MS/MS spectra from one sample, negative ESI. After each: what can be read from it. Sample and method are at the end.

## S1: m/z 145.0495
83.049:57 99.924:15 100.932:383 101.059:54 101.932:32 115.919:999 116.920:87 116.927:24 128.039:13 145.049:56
Reads as inorganic or metal-containing ion. Confidence 0.80. The spectrum may be mixed. Eluted at 2209 s. Collision energy 21.5.

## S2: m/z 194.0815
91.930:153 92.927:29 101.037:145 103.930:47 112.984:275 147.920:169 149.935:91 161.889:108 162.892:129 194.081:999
Reads as inorganic or metal-containing ion. A better scan would help confirm this. Confidence 0.78. The spectrum may be mixed. Eluted at 2209 s. Collision energy 21.5.

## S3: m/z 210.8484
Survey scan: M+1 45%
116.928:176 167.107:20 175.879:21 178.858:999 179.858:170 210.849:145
Reads as inorganic or metal-containing ion. Confidence 0.80. Eluted at 2209 s. Collision energy 21.5.

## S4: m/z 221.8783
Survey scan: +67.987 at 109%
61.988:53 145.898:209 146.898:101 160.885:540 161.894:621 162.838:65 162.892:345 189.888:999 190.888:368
Reads as inorganic or metal-containing ion. Confidence 0.80. Eluted at 2210 s. Collision energy 21.5.

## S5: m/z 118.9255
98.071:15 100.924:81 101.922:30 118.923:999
Reads as inorganic or metal-containing ion. Confidence 0.80. The spectrum may be mixed. Eluted at 2210 s. Collision energy 21.5.

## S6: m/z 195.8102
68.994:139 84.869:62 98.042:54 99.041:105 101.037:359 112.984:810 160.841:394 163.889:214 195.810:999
Reads as inorganic or metal-containing ion. Confidence 0.80. Eluted at 2210 s. Collision energy 21.5.

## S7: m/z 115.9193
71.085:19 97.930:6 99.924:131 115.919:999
Reads as inorganic or metal-containing ion. A better scan would help confirm this. Confidence 0.78. Eluted at 2211 s. Collision energy 21.5.

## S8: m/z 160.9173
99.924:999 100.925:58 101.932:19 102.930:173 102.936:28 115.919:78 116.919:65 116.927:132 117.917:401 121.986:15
Reads as inorganic or metal-containing ion. Confidence 0.80. The spectrum may be mixed. Eluted at 2211 s. Collision energy 21.5.

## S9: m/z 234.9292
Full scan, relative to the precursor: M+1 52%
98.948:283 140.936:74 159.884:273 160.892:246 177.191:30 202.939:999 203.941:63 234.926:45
Reads as inorganic or metal-containing ion. Confidence 0.80. Eluted at 2211 s. Collision energy 21.5.

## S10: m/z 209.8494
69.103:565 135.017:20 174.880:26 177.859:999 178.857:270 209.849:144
Reads as inorganic or metal-containing ion. Confidence 0.80. Eluted at 2211 s. Collision energy 21.5.

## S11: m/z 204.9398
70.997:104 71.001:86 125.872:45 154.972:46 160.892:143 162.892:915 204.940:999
Reads as inorganic or metal-containing ion. Confidence 0.80. Eluted at 2211 s. Collision energy 21.5.

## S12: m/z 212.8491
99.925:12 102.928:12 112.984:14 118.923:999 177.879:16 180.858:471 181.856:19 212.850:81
Reads as inorganic or metal-containing ion. Confidence 0.80. The spectrum may be mixed. Eluted at 2212 s. Collision energy 21.5.

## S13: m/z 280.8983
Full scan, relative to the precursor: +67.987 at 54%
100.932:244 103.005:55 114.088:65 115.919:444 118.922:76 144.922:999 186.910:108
Reads as inorganic or metal-containing ion. Confidence 0.80. Eluted at 2212 s. Collision energy 21.5.

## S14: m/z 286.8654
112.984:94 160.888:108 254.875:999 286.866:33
Reads as inorganic or metal-containing ion. A better scan would help confirm this. Confidence 0.78. Eluted at 2212 s. Collision energy 21.5.

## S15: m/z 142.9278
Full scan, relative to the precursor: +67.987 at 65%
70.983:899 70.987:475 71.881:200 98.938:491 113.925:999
Reads as inorganic or metal-containing ion. Confidence 0.80. Eluted at 2212 s. Collision energy 21.5.

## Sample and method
Species: Solanum lycopersicum
Acquired on: Thermo Q Exactive Plus Orbitrap
Preparation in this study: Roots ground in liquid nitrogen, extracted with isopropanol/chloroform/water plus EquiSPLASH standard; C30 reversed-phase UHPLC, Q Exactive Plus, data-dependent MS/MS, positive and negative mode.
Sample metadata: strain: Moneymaker; extract: isopropanol/chloroform/methanol lipid extraction; method: C30 reversed phase, negative mode; treatment: hypoxia (48 h waterlogging); material: roots
Dataset: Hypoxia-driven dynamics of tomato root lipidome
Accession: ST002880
